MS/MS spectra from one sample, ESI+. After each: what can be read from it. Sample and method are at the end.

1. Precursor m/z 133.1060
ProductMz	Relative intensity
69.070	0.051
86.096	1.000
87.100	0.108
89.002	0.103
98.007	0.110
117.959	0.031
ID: Ion formula probably C6H14NO2+. What was isolated is the M+1 isotope of that ion. (p = 0.59). Retention 4.1 min.

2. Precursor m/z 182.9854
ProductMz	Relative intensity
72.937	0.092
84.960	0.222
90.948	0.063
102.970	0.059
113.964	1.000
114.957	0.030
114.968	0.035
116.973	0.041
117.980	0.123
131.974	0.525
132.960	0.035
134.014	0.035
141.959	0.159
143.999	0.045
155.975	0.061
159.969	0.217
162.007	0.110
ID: Reads as inorganic or metal-containing ion. (p = 0.80). Retention 3.9 min.

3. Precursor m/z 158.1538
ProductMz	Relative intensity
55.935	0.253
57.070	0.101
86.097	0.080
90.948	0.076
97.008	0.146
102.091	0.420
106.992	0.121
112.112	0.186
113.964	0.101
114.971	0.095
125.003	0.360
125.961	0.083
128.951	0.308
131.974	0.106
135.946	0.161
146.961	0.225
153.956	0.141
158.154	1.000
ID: Likely formula C9H19NO ([M+H]+, ion C9H20NO+). Much of the strong signal is not assigned to this ion. Retention 4.1 min.

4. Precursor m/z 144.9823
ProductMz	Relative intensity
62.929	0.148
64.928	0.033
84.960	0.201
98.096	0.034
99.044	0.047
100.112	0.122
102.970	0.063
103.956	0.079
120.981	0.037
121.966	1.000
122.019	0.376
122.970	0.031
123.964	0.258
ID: Reads as inorganic or metal-containing ion. (p = 0.80). Retention 3.5 min.

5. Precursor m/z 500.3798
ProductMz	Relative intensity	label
57.034	0.071	C3H5O+
59.050	1.000	C3H7O+
117.091	0.384	C6H13O2+
175.135	0.126
233.176	0.031
ID: [M+NH4]+ of C24H50O9, probably PPG (8), CC(O)COC(C)COC(C)COC(C)COC(C)COC(C)COC(C)COC(C)CO. Class: Organooxygen compounds. (p = 0.72). Retention 3.9 min.
Chance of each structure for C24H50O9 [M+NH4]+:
  PPG (8), CC(O)COC(C)COC(C)COC(C)COC(C)COC(C)COC(C)COC(C)CO: 72%
  CC(O)COC(C)COC(C)COC(C)COCC(C)OCC(C)OCC(C)OCC(C)O: 6%
  something else: 22%

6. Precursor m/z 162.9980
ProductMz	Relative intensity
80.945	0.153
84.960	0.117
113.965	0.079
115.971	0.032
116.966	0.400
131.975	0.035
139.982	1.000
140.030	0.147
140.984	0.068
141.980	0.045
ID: Reads as inorganic or metal-containing ion. (p = 0.80). Retention 3.3 min.

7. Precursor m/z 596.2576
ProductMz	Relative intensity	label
126.022	0.795	C2H8NO3S+
135.119	0.080
145.102	0.073	C11H13+
159.118	0.091	C12H15+
185.135	0.083	C11H21S+
199.150	0.078
208.064	0.368	C7H14NO4S+
209.135	0.271	C13H21S+
213.167	0.262	C13H25S+
227.146	0.274
227.180	0.080	C17H23+
319.247	0.325
320.248	0.077
337.252	0.562	C24H33O+
338.259	0.084
462.267	1.000
463.279	0.338
464.282	0.410
ID: Tentatively 3-Sulfocholyltaurine, CC(CCC(=O)NCCS(=O)(=O)O)C1CCC2C3C(O)CC4CC(OS(=O)(=O)O)CCC4(C)C3CC(O)C12C or a related isomer (C26H45NO10S2, [M+H]+). Class: Steroids and steroid derivatives. (p = 0.52). Retention 3.3 min.
Chance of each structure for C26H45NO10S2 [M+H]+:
  3-Sulfocholyltaurine, CC(CCC(=O)NCCS(=O)(=O)O)C1CCC2C3C(O)CC4CC(OS(=O)(=O)O)CCC4(C)C3CC(O)C12C: 17%
  CC(CCC(=O)NCCS(=O)(=O)O)C1CCC2C3C(OS(=O)(=O)O)CC4CC(O)CCC4(C)C3CC(O)C12C: 9%
  CC(CCC(=O)NCCS(=O)(=O)O)C1CCC2C3C(OS(=O)(=O)O)C(O)C4CC(O)CCC4(C)C3CCC12C: 5%
  something else: 69%

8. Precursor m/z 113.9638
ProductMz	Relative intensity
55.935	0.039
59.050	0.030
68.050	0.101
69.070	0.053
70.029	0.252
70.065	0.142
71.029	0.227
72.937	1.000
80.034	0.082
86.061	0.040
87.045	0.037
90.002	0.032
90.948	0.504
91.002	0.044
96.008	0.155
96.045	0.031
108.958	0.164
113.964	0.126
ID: Probably not a sample metabolite as such: iron adduct ion, FeC2H4NO+. (p = 0.97). Retention 3.3 min.

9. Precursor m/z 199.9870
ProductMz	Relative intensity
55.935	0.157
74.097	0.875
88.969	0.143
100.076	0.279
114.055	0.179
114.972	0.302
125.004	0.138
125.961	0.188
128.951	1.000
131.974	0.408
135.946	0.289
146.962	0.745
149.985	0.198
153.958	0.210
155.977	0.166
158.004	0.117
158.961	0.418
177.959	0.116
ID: Reads as inorganic or metal-containing ion. (p = 0.80). Retention 3.8 min.

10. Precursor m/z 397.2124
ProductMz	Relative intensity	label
83.086	0.049	C6H11+
126.092	0.104	C7H12NO+
272.100	0.043
272.128	1.000	C16H18NO3+ loss of C7H11NO
273.131	0.276
ID: Ion formula probably C23H29N2O4+. (p = 0.67). Retention 3.9 min.

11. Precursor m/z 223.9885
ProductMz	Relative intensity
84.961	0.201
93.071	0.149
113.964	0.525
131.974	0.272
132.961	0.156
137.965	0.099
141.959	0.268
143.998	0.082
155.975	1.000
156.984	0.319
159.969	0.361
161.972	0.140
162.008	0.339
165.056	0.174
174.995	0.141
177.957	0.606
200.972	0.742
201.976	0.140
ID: Reads as inorganic or metal-containing ion. (p = 0.80). Retention 3.8 min.

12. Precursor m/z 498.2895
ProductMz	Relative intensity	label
59.050	1.000	C3H7O+
90.064	0.057
107.087	0.062	C8H11+
115.076	0.060	C6H11O2+
117.092	0.447	C6H13O2+
126.022	0.516	C2H8NO3S+
175.134	0.067	C9H19O3+
199.151	0.109	C12H23S+
208.065	0.159	C7H14NO4S+
209.134	0.162
227.145	0.081
319.245	0.239
337.254	0.375
338.258	0.086
429.112	0.063
447.354	0.088
462.276	0.369
463.278	0.107
ID: Likely formula C26H43NO6S ([M+H]+, ion C26H44NO6S+). Class: Steroids and steroid derivatives. (p = 0.72). Retention 4.0 min.

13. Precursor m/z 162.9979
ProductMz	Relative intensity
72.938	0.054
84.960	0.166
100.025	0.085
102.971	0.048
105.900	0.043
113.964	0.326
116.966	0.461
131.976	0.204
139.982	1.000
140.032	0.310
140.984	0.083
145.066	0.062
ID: Reads as inorganic or metal-containing ion. (p = 0.80). Retention 4.3 min.

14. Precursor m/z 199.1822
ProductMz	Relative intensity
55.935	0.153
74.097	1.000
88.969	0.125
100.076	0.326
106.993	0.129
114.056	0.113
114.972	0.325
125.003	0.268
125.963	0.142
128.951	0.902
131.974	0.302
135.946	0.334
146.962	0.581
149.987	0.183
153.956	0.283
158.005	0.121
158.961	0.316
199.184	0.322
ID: Ion formula probably C11H23N2O+. A better scan would help confirm this. Much of the strong signal is not assigned to this ion. Retention 4.0 min.

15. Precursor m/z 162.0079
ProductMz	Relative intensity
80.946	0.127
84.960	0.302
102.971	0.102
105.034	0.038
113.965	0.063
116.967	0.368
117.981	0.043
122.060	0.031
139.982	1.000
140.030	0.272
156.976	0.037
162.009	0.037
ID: Reads as inorganic or metal-containing ion. (p = 0.80). Retention 4.1 min.

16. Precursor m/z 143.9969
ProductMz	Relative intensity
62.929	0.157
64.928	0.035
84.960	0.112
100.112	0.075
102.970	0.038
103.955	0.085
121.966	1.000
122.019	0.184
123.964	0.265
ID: Reads as inorganic or metal-containing ion. (p = 0.80). Retention 3.9 min.

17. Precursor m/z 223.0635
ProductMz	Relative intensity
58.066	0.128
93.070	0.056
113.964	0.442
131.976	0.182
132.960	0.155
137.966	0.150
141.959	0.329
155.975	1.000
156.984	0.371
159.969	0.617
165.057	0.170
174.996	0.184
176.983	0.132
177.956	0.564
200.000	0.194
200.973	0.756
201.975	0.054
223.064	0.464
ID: Reads as inorganic or metal-containing ion. (p = 0.80). Retention 4.1 min.

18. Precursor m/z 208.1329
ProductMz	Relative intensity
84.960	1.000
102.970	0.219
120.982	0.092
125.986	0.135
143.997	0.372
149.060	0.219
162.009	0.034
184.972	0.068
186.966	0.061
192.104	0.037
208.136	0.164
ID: Ion formula probably C12H18NO2+. Much of the strong signal is not assigned to this ion. Retention 3.4 min.

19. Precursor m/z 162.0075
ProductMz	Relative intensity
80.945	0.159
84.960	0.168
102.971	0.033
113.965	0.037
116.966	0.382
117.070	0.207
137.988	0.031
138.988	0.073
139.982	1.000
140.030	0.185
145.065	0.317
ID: Reads as inorganic or metal-containing ion. (p = 0.80). Retention 3.6 min.

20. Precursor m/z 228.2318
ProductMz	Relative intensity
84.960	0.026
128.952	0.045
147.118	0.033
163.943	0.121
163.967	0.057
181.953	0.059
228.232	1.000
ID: Ion formula probably C14H30NO+. A better scan would help confirm this. Retention 3.9 min.

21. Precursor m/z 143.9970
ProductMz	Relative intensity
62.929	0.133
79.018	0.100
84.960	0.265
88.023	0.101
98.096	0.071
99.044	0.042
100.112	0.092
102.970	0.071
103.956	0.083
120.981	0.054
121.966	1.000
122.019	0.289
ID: Reads as inorganic or metal-containing ion. A better scan would help confirm this. (p = 0.78). Retention 3.6 min.

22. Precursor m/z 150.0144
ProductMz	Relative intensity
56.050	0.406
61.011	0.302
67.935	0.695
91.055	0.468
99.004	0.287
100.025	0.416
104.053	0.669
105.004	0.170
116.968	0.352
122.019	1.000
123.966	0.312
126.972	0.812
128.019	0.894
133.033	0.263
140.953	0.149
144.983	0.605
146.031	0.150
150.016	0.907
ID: Mass differences fit CO to 122.019. No confident formula. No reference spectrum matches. Retention 3.6 min.

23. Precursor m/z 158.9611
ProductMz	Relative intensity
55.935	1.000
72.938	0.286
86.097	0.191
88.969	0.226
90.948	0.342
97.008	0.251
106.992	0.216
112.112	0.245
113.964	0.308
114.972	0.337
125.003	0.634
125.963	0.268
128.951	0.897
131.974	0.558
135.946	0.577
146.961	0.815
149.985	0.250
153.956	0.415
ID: Reads as inorganic or metal-containing ion. (p = 0.80). Retention 4.0 min.

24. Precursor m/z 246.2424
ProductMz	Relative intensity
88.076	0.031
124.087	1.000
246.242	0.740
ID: The ion is C14H32NO2+. Retention 3.9 min.

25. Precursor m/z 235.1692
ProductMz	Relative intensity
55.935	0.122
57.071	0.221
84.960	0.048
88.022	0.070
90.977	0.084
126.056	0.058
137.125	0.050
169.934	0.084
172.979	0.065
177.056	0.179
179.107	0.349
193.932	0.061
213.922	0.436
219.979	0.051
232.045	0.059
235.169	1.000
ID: Ion formula probably C15H23O2+. Retention 3.8 min.

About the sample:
MS platform: Q-Exactive
Run type: blank
Dataset: Mouse Fecal Metabolites
Keywords: Mouse, Fecal, Feces
Accession: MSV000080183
